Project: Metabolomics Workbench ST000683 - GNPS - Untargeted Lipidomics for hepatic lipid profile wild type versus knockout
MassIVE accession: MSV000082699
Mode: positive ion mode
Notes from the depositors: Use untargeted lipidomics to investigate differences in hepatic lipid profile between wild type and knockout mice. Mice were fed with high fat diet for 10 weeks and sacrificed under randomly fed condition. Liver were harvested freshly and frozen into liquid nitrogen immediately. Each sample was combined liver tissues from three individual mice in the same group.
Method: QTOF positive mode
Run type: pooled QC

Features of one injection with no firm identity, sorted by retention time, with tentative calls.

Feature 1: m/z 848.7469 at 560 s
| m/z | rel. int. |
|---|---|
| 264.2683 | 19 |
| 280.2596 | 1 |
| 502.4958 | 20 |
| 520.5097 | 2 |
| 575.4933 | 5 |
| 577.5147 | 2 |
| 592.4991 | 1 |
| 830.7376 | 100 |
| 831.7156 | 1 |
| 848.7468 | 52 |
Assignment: Losses from the precursor: H2O to 830.7376. Best ion formula, uncertain: C56H98NO4+.
Structure candidates for C56H97NO4 [M+H]+, most likely first: CCC=CCC=CCC=CCC=CCC=CCC=CCCC(=O)OCC(NC(=O)CCCCCCCCCCCCCCC)C(O)C=CCCCCCCCCCCCCC (in silico): 15%; other: 85%

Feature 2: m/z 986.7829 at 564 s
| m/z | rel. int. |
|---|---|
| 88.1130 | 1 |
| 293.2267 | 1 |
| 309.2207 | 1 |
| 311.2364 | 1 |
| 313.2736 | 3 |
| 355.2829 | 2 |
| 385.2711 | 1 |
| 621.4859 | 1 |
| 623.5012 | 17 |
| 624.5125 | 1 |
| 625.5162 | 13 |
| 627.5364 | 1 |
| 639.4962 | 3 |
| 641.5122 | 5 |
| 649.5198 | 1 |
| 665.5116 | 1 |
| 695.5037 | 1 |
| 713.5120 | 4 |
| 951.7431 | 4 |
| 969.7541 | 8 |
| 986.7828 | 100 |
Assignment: Losses from the precursor: NH3 to 969.7541. Low-mass fragments fit 88.1130 C5H14N+. No confident formula. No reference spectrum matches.

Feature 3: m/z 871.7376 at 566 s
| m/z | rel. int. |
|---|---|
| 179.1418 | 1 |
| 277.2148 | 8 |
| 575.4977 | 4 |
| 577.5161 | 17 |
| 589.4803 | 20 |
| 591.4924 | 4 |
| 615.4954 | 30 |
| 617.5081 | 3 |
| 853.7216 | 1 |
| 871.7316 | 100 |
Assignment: Best ion formula, uncertain: C53H100NaO7+.

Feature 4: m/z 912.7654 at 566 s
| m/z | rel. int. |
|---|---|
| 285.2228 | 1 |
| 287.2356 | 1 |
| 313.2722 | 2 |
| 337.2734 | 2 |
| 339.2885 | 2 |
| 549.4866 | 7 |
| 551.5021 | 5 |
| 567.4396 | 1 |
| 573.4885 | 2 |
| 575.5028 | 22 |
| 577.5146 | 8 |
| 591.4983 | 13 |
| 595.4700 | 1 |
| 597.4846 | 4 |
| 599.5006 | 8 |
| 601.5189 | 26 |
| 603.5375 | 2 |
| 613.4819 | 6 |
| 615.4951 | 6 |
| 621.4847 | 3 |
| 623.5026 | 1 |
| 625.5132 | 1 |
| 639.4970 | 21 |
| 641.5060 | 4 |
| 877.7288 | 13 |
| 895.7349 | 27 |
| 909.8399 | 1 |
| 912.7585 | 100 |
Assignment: Losses from the precursor: H2O + NH3 to 877.7288. No confident formula. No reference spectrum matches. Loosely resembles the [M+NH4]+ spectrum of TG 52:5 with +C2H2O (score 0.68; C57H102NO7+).

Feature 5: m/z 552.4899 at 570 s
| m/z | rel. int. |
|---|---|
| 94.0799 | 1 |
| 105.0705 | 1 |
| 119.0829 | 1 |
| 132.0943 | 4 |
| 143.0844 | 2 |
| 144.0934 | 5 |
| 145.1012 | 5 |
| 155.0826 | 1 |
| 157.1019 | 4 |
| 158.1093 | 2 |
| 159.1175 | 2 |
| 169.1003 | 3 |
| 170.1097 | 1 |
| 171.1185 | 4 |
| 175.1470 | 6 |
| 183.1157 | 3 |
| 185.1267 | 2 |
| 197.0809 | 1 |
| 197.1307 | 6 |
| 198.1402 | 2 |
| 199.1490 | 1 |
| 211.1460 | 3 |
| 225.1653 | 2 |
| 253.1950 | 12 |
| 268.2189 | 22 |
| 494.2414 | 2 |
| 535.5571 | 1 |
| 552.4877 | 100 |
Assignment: Low-mass fragments fit 159.1175 C12H15+, 157.1019 C12H13+, 145.1012 C11H13+. No confident formula. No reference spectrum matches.

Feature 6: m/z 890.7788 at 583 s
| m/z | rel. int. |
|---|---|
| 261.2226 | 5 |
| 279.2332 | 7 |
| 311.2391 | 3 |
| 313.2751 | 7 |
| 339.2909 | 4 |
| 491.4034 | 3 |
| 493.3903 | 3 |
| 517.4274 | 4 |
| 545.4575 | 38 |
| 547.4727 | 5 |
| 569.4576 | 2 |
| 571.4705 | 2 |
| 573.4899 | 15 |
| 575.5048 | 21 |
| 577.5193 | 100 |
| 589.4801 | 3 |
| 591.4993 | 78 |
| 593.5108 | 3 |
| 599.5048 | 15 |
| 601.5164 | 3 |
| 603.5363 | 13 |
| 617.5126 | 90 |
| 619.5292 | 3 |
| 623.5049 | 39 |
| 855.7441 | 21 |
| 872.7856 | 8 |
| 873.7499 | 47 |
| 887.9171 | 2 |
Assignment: Losses from the precursor: H2O + NH3 to 855.7441. Best ion formula, uncertain: C55H104NO7+.

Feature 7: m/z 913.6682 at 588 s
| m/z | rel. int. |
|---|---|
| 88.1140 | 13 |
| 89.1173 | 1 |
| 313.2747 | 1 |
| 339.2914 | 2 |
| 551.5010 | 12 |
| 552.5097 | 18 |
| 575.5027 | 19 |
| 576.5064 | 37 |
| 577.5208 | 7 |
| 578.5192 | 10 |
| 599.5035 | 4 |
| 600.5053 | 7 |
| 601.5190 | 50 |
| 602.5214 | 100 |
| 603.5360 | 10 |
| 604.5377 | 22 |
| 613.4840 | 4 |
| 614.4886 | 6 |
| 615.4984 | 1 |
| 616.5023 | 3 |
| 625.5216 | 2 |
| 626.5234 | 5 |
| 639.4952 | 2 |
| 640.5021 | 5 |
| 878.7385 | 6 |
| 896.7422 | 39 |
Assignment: Best ion formula, uncertain: C57H94KO6+.

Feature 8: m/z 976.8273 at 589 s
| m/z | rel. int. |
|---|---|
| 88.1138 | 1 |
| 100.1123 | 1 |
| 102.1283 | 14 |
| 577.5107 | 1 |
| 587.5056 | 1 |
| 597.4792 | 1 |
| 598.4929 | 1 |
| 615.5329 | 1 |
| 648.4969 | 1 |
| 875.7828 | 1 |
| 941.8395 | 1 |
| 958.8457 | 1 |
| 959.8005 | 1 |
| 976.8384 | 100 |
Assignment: Low-mass fragments fit 102.1283 C6H16N+, 100.1123 C6H14N+. No confident formula. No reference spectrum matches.

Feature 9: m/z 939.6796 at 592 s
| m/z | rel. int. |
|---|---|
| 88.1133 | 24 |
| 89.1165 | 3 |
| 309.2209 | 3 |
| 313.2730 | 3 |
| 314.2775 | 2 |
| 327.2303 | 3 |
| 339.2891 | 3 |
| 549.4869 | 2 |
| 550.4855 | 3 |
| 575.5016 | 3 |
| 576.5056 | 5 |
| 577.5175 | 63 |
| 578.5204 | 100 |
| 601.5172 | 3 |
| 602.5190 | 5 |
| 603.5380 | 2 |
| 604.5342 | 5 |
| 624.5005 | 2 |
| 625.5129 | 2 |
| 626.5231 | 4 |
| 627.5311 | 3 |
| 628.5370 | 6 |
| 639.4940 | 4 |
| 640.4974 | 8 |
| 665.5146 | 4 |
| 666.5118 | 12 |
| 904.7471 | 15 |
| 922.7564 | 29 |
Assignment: Best ion formula, uncertain: C59H96KO6+.

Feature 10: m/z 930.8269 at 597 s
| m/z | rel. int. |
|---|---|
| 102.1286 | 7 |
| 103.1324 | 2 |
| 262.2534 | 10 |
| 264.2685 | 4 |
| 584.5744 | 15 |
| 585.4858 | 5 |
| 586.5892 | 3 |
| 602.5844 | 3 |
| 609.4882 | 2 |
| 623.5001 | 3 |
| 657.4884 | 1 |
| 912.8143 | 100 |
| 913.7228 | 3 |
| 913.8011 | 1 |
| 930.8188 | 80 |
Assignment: Losses from the precursor: H2O to 912.8143. Low-mass fragments fit 102.1286 C6H16N+. No confident formula. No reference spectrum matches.

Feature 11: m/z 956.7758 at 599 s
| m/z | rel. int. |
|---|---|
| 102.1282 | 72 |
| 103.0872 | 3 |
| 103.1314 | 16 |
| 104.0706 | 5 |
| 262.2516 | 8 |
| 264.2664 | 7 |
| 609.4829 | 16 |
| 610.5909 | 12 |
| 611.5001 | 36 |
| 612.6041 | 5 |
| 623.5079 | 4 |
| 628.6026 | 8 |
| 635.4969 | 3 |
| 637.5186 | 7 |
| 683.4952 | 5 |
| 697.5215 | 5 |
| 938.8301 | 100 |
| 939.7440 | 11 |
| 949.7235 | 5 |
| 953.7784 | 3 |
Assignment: Low-mass fragments fit 104.0706 C4H10NO2+, 102.1282 C6H16N+. No confident formula. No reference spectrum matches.

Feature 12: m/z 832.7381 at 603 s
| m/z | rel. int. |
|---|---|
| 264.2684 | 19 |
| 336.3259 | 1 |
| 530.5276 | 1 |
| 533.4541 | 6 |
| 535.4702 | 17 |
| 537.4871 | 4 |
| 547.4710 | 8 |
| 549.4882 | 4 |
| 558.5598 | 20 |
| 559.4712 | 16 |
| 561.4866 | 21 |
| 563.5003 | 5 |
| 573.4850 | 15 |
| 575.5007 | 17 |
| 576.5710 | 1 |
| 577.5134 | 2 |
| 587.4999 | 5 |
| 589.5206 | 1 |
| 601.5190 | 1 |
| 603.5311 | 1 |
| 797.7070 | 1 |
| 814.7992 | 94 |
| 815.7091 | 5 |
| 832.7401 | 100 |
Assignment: Ion formula C52H98NO6+; adduct and structure open.

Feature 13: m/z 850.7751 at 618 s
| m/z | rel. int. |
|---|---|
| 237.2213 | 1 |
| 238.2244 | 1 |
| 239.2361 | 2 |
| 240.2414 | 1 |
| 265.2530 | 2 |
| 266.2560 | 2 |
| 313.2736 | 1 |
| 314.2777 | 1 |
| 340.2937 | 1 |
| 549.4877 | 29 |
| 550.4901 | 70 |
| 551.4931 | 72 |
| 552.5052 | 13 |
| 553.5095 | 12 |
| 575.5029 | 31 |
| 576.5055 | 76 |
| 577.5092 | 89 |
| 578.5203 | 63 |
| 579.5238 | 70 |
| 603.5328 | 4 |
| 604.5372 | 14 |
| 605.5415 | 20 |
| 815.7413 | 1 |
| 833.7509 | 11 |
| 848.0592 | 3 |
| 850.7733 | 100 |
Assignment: Losses from the precursor: NH3 to 833.7509. Ion formula C53H102NO6+; adduct and structure open. Class: Glycerolipids. What was isolated is the M+2 isotope of that ion.

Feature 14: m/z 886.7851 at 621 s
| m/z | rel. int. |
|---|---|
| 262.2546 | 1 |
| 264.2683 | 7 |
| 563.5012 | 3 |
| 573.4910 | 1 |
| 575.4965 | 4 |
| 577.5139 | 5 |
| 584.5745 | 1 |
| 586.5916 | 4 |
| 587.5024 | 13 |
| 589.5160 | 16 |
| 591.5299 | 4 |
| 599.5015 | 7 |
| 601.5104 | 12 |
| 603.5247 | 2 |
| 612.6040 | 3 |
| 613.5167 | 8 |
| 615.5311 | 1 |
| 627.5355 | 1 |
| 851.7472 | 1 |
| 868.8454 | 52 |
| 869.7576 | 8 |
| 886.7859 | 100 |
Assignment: Losses from the precursor: NH3 to 869.7576. Ion formula C56H104NO6+; adduct and structure open.

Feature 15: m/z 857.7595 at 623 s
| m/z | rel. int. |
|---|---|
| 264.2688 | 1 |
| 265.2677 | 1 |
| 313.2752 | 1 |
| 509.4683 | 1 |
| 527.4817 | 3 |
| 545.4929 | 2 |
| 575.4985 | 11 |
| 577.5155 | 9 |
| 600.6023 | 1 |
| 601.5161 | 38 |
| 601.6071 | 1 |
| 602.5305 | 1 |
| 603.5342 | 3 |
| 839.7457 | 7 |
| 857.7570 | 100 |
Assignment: Best ion formula, uncertain: C55H101O6+.
